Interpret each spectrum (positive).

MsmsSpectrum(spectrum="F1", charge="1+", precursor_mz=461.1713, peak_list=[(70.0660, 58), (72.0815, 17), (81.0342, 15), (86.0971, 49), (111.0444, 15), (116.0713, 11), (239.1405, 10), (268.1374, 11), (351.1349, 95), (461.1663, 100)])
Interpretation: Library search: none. No confident formula. Fragments with one fitting formula: 116.0713 C5H10NO2+, 111.0444 C6H7O2+, 86.0971 C5H12N+, 81.0342 C5H5O+, 72.0815 C4H10N+. Commonly read as 86.0971 (leucine or isoleucine immonium), though other structures fit. Observed at 545 s.

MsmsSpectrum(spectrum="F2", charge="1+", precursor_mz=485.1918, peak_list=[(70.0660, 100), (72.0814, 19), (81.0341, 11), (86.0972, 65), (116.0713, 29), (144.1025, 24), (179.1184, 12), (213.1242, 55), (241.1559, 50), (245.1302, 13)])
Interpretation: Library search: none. Tentative formulas, best first: C25H29N2O8+ (score 0.67, explains 93%). Under C25H29N2O8+: main product ions: 245.1302 C14H17N2O2+, 241.1559 C12H21N2O3+, 213.1242 C10H17N2O3+, 179.1184 C10H15N2O+, 144.1025 C7H14NO2+, 116.0713 C5H10NO2+, 86.0972 C5H12N+, 81.0341 C5H5O+, 72.0814 C4H10N+, 70.0660 C4H8N+. Observed at 545 s.

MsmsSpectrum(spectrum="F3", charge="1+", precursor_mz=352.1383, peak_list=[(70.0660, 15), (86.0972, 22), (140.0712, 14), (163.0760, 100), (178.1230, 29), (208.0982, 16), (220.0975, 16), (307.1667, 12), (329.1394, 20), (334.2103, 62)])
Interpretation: Best ion formula, uncertain: C17H22NO7+. A better scan would help confirm this. Confidence 0.75. Observed at 545 s.
Peaks:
- 70.0660 = C4H8N+
- 86.0972 = C5H12N+
- 140.0712 = C7H10NO2+
- 163.0760 = C10H11O2+
- 178.1230 = C11H16NO+
- 208.0982 = C11H14NO3+
- 220.0975 = C12H14NO3+

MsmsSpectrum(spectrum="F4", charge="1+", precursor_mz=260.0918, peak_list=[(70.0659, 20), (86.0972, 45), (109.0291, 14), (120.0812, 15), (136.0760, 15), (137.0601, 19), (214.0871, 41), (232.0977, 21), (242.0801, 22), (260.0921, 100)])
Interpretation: Ion formula C14H14NO4+; adduct and structure open. Confidence 0.98. Observed at 545 s.
Peaks:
- 70.0659 = C4H8N+
- 109.0291 = C6H5O2+
- 120.0812 = C8H10N+
- 136.0760 = C8H10NO+
- 137.0601 = C8H9O2+
- 214.0871 = C13H12NO2+ (loss of CH2O2)
- 232.0977 = C13H14NO3+ (loss of CO)
- 260.0921 = precursor

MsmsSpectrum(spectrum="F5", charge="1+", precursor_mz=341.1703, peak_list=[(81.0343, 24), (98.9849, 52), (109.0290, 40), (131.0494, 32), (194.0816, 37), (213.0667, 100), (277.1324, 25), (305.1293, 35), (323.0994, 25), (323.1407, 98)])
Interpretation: Best ion formula, uncertain: C16H25N2O6+. A better scan would help confirm this. Observed at 545 s.

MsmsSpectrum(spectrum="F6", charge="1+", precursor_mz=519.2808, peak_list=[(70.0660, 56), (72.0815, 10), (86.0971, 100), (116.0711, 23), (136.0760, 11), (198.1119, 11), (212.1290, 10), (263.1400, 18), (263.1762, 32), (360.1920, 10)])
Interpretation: Best ion formula, uncertain: C26H39N4O7+. The call may need more than this one scan. Confidence 0.57. Observed at 545 s.
Peaks:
- 70.0660 = C4H8N+
- 72.0815 = C4H10N+
- 86.0971 = C5H12N+
- 116.0711 = C5H10NO2+
- 136.0760 = C8H10NO+
- 198.1119 = C8H14N4O2+•
- 212.1290 = C11H18NO3+
- 263.1400 = C14H19N2O3+
- 263.1762 = C15H23N2O2+

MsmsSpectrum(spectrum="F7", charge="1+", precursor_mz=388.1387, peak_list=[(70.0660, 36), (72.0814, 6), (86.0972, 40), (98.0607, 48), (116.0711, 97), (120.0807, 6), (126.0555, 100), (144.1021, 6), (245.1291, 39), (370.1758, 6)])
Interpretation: Best ion formula, uncertain: C20H22NO7+. Confidence 0.56. Observed at 545 s.
Peaks:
- 70.0660 = C4H8N+
- 72.0814 = C4H10N+
- 86.0972 = C5H12N+
- 98.0607 = C5H8NO+
- 116.0711 = C5H10NO2+
- 120.0807 = C8H10N+
- 126.0555 = C6H8NO2+
- 144.1021 = C7H14NO2+

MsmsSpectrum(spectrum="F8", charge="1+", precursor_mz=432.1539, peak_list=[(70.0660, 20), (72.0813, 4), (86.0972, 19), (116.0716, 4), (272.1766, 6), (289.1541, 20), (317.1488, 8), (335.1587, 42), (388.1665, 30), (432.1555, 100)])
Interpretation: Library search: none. No confident formula. Losses from the precursor: CO2 to 388.1665. Fragments with one fitting formula: 116.0716 C5H10NO2+, 86.0972 C5H12N+, 72.0813 C4H10N+, 70.0660 C4H8N+. Commonly read as 86.0972 (leucine or isoleucine immonium), 70.0660 (proline immonium), though other structures fit. Observed at 546 s.

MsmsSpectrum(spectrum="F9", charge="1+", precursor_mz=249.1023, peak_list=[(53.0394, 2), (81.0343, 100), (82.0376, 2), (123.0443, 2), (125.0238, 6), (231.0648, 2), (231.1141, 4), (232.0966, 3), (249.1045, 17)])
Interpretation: Best ion formula, uncertain: C16H13N2O+. Confidence 0.66. Observed at 546 s.
Peaks:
- 81.0343 = C5H5O+
- 249.1045 = precursor

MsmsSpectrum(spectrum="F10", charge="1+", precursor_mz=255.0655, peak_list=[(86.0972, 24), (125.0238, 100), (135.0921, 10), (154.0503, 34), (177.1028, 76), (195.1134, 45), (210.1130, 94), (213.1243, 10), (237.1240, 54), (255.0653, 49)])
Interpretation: Probably not a sample metabolite as such: calcium adduct ion, CaC6H18N3O3Cl+. Confidence 0.54. Observed at 546 s.

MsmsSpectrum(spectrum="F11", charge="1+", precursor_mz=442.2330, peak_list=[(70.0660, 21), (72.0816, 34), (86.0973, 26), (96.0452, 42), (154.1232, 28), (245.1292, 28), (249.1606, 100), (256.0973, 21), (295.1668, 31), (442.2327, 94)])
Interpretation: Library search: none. Tentative formulas, best first: C24H32N3O5+ (score 0.70, explains 85%). Top candidate: [M+H]+ of C24H31N3O5. Under C24H32N3O5+: peaks explained: 295.1668 C15H23N2O4+, 256.0973 C15H14NO3+, 249.1606 C14H21N2O2+, 245.1292 C14H17N2O2+, 154.1232 C9H16NO+, 96.0452 C5H6NO+, 86.0973 C5H12N+, 72.0816 C4H10N+, 70.0660 C4H8N+. Observed at 546 s.

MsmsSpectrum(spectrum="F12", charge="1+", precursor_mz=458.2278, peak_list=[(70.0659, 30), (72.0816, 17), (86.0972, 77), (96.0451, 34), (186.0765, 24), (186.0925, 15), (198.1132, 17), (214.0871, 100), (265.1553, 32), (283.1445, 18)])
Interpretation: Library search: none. Tentative formulas, best first: C24H32N3O6+ (score 0.59, explains 100%). Top candidate: [M+H]+ of C24H31N3O6. Under C24H32N3O6+: assigned ions: 283.1445 C17H19N2O2+, 265.1553 C14H21N2O3+, 214.0871 C13H12NO2+, 198.1132 C10H16NO3+, 186.0925 C12H12NO+, 186.0765 C8H12NO4+, 96.0451 C5H6NO+, 86.0972 C5H12N+, 72.0816 C4H10N+, 70.0659 C4H8N+. Observed at 546 s.

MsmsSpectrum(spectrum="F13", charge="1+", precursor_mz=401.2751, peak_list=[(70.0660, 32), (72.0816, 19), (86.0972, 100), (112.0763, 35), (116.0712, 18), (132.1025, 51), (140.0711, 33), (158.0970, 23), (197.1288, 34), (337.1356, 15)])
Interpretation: Best ion formula, uncertain: C19H37N4O5+. The call may need more than this one scan. Confidence 0.53. Observed at 546 s.
Peaks:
- 70.0660 = C4H8N+
- 72.0816 = C4H10N+
- 86.0972 = C5H12N+
- 112.0763 = C6H10NO+
- 116.0712 = C5H10NO2+
- 132.1025 = C6H14NO2+
- 140.0711 = C7H10NO2+
- 158.0970 = C11H12N+
- 197.1288 = C10H17N2O2+

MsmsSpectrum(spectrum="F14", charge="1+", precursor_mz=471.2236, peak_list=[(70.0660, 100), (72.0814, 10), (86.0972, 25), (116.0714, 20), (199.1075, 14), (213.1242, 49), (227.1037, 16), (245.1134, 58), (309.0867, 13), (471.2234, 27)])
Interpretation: Best ion formula, uncertain: C24H31N4O6+. Confidence 0.62. Observed at 546 s.
Chance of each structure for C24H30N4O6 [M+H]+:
- O=C1CCC(C(=O)NC(Cc2ccccc2)C(=O)N2CCCC2C(=O)N2CCCC2C(=O)O)N1 (in silico) 0.13
- other 0.87
Peaks:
- 70.0660 = C4H8N+
- 72.0814 = C4H10N+
- 86.0972 = C5H12N+
- 116.0714 = C5H10NO2+
- 213.1242 = C10H17N2O3+
- 227.1037 = C10H15N2O4+
- 245.1134 = C10H17N2O5+
- 471.2234 = precursor

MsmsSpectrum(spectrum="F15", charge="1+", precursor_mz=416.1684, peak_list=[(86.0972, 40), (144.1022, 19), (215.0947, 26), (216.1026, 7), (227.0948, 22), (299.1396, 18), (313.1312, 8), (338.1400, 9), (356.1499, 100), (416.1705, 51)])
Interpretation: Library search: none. No confident formula. Losses from the precursor: C2H4O2 to 356.1499. Fragments with one fitting formula: 144.1022 C7H14NO2+, 86.0972 C5H12N+. Commonly read as 86.0972 (leucine or isoleucine immonium), though other structures fit. Observed at 546 s.

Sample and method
Source given for the study: cereal vinegar sediment (food)
Instrument: Q Exactive HF-X
Sample metadata: method: positive mode, HSS T3, Q Exactive HF-X; extract: 80% methanol; material: cereal vinegar sediment
Title: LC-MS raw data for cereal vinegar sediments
